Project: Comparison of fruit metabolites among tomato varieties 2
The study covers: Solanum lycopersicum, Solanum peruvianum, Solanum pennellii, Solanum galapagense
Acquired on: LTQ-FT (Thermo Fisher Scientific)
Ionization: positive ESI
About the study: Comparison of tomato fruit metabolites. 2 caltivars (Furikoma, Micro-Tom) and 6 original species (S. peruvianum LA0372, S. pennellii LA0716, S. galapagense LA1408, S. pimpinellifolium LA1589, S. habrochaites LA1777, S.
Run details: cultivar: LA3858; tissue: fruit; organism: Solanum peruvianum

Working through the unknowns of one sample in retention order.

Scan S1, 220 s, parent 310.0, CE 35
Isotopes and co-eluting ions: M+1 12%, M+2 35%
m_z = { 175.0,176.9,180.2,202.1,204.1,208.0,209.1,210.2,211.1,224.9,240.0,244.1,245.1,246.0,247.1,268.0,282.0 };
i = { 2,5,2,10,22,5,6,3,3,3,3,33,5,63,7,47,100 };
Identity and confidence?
Likely inorganic or metal-containing ion. A better scan would help confirm this.

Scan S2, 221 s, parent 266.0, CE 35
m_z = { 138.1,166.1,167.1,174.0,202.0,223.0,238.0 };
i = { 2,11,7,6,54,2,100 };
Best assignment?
Likely inorganic or metal-containing ion. A better scan would help confirm this.

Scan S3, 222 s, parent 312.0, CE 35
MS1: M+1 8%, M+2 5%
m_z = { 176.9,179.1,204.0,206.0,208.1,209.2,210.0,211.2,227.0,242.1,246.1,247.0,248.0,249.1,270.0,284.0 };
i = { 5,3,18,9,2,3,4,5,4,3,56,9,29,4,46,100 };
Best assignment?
Likely inorganic or metal-containing ion. A better scan would help confirm this.

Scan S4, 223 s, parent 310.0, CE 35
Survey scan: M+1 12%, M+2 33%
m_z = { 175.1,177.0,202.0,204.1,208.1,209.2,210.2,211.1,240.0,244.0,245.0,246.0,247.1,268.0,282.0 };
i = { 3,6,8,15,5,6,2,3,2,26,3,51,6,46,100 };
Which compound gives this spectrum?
Likely inorganic or metal-containing ion. A better scan would help confirm this.

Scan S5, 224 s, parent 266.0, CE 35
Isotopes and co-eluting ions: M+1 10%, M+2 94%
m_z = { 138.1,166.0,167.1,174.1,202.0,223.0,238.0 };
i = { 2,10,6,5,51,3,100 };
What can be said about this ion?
Likely inorganic or metal-containing ion. A better scan would help confirm this.

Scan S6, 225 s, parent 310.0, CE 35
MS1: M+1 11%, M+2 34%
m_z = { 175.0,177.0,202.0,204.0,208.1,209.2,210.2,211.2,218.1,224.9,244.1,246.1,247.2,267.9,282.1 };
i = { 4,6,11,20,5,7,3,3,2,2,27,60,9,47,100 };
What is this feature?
Likely inorganic or metal-containing ion. A better scan would help confirm this.

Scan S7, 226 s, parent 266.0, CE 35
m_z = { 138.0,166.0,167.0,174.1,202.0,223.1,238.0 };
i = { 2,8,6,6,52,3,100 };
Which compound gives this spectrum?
Likely inorganic or metal-containing ion.

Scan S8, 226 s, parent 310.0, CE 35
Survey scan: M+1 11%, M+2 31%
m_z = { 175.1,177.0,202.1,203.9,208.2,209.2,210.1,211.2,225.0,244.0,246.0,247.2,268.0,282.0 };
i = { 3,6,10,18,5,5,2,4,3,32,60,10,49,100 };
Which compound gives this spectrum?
Likely inorganic or metal-containing ion. A better scan would help confirm this.

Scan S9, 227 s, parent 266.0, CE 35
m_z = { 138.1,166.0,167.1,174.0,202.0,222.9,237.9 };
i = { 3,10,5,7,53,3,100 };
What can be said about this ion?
Likely inorganic or metal-containing ion. A better scan would help confirm this.

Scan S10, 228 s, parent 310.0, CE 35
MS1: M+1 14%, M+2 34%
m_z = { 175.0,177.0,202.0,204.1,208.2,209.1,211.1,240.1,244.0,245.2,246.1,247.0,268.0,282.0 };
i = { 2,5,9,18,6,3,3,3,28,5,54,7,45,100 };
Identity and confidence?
Likely inorganic or metal-containing ion. A better scan would help confirm this.

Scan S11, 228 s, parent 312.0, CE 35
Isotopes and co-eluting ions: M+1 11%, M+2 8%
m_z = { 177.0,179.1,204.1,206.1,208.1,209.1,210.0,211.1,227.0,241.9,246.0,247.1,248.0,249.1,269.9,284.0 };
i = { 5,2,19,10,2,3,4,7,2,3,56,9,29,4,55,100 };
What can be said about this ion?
Likely inorganic or metal-containing ion. A better scan would help confirm this.

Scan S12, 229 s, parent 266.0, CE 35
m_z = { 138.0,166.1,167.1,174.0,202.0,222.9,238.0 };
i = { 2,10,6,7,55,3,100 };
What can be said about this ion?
Likely inorganic or metal-containing ion. A better scan would help confirm this.

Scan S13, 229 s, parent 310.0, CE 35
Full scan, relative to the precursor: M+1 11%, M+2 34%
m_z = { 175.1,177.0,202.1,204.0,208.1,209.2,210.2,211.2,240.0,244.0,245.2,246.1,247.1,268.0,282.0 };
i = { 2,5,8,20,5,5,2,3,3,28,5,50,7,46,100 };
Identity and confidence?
Likely inorganic or metal-containing ion. A better scan would help confirm this.

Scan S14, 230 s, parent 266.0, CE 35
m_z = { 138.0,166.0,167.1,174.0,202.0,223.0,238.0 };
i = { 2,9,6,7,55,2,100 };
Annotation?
Likely inorganic or metal-containing ion. A better scan would help confirm this.

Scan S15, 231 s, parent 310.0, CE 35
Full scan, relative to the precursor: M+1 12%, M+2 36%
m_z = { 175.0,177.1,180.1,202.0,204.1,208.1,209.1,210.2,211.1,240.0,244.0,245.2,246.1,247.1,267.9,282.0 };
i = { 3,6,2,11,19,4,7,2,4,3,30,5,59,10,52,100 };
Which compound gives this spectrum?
Likely inorganic or metal-containing ion. A better scan would help confirm this.

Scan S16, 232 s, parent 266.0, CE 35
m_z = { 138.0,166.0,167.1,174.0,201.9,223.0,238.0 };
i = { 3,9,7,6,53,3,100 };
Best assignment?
Likely inorganic or metal-containing ion.

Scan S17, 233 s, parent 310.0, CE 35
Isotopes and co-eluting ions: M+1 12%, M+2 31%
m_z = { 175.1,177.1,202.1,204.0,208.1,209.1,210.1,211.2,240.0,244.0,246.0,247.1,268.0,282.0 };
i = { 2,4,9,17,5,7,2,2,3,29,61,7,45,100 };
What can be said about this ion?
Likely inorganic or metal-containing ion. A better scan would help confirm this.

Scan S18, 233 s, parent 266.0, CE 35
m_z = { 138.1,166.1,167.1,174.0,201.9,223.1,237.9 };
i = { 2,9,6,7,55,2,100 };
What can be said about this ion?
Likely inorganic or metal-containing ion.

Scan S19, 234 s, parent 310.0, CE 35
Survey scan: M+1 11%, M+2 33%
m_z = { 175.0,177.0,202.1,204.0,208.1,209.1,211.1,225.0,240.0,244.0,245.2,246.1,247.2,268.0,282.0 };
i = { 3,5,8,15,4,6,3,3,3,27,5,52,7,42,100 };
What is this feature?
Likely inorganic or metal-containing ion. A better scan would help confirm this.

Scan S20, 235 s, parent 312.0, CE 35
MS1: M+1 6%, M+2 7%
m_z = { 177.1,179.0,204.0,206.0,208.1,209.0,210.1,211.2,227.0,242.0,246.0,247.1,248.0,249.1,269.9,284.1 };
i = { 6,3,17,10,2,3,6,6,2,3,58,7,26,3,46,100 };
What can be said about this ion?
Likely metal adduct ion. A better scan would help confirm this.

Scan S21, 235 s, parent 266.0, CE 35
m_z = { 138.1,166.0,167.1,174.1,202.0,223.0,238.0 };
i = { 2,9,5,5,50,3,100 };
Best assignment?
Likely inorganic or metal-containing ion.

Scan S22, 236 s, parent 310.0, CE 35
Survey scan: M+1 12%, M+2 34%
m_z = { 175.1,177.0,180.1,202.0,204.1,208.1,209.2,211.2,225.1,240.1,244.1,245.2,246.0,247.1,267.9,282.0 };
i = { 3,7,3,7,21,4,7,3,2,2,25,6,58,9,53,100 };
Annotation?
Likely inorganic or metal-containing ion. A better scan would help confirm this.

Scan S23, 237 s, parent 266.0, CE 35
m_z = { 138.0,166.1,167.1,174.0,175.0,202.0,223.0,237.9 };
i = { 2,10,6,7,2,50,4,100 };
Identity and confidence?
Likely inorganic or metal-containing ion. A better scan would help confirm this.

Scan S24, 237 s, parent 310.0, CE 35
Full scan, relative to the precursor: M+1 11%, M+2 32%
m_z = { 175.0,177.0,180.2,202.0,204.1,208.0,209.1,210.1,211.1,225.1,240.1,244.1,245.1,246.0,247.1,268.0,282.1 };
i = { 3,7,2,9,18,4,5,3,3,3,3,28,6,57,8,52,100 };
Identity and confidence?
Likely inorganic or metal-containing ion. A better scan would help confirm this.

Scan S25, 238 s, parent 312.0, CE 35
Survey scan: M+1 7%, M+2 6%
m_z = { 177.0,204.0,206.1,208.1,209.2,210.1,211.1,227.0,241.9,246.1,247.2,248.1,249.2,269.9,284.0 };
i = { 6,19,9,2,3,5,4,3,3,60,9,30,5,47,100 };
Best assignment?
Likely inorganic or metal-containing ion. A better scan would help confirm this.
